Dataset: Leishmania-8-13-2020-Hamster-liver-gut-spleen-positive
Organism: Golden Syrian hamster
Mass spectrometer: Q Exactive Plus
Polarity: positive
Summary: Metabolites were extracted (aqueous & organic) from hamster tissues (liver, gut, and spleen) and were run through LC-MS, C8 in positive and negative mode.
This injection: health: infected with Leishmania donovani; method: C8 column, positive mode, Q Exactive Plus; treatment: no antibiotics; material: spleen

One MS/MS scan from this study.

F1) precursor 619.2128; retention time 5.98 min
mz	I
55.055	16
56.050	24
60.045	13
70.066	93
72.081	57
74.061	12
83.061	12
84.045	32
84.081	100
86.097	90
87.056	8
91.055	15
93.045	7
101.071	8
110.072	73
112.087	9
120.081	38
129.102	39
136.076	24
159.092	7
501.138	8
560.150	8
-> Fragments with one fitting formula: 159.092 C10H11N2+, 120.081 C8H10N+, 112.087 C5H10N3+, 101.071 C4H9N2O+, 93.045 C5H5N2+, 91.055 C7H7+, 87.056 C3H7N2O+, 86.097 C5H12N+, 84.081 C5H10N+, 84.045 C4H6NO+, 83.061 C4H7N2+, 74.061 C3H8NO+, 72.081 C4H10N+, 70.066 C4H8N+, 60.045 C2H6NO+, 56.050 C3H6N+, 55.055 C4H7+. Commonly read as 120.081 (phenylalanine immonium), 86.097 (leucine or isoleucine immonium), 84.081 (lysine or pipecolate immonium), though other structures fit. No confident formula. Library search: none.
